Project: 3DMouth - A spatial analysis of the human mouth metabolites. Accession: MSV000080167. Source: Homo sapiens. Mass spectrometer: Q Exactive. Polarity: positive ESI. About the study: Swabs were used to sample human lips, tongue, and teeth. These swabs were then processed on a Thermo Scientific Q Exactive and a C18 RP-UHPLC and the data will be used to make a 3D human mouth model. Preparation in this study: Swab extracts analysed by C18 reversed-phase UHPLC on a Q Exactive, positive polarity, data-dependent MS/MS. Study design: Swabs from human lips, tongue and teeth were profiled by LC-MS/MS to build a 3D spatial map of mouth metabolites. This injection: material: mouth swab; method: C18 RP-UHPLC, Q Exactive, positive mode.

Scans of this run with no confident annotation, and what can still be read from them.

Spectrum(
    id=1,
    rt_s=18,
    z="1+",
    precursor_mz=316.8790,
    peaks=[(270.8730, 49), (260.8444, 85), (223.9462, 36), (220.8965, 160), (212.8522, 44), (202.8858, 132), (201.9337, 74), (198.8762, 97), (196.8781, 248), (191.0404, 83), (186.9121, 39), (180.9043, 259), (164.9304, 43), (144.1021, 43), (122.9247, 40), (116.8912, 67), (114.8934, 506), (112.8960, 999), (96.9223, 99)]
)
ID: Reads as inorganic or metal-containing ion.

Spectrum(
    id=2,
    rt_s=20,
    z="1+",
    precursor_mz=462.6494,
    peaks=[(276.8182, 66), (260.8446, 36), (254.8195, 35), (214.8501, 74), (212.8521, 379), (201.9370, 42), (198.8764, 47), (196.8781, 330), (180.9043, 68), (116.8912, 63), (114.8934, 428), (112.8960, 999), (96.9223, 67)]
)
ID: Reads as inorganic or metal-containing ion.

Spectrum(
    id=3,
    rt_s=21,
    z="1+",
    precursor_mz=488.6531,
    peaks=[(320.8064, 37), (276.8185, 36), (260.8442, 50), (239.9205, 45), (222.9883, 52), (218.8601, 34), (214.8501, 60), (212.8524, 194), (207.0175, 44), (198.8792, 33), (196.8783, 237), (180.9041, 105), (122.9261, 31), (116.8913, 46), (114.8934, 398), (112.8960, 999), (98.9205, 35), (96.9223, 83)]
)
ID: Reads as inorganic or metal-containing ion.

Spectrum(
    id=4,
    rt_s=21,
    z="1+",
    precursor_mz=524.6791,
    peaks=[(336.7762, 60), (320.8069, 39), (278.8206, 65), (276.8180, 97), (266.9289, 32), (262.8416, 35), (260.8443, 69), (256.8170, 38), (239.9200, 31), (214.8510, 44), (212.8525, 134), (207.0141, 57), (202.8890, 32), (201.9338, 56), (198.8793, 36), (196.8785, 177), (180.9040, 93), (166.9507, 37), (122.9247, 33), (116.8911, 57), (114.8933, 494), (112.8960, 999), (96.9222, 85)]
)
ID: Reads as inorganic or metal-containing ion.

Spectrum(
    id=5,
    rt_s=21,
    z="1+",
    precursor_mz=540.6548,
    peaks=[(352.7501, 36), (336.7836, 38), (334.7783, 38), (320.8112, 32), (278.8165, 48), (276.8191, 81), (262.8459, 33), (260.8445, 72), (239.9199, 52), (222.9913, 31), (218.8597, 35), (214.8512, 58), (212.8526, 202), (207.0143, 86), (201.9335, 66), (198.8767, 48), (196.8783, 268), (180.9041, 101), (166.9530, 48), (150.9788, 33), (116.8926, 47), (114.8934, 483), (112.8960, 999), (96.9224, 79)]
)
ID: Reads as inorganic or metal-containing ion.

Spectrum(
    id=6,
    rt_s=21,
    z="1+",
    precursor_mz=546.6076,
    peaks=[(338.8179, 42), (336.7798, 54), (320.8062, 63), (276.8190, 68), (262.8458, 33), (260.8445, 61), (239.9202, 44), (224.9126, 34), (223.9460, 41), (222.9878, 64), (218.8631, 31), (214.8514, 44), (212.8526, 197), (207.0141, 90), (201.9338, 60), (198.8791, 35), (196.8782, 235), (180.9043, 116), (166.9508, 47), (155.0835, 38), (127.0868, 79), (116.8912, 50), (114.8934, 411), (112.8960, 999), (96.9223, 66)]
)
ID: Reads as inorganic or metal-containing ion.

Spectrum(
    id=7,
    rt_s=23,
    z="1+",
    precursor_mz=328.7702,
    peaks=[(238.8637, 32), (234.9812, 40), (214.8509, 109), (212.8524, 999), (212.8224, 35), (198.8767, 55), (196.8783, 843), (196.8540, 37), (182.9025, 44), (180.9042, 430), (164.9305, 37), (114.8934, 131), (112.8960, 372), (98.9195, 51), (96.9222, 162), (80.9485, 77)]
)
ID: Reads as inorganic or metal-containing ion.

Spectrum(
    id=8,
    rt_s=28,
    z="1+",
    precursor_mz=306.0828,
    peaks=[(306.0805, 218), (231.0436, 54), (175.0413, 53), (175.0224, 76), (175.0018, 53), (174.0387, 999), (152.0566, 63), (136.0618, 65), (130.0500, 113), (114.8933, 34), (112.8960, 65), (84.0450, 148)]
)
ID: Mass differences fit C6H8O6 to 130.0500. Small ions: 130.0500 C5H8NO3+, 84.0450 C4H6NO+.
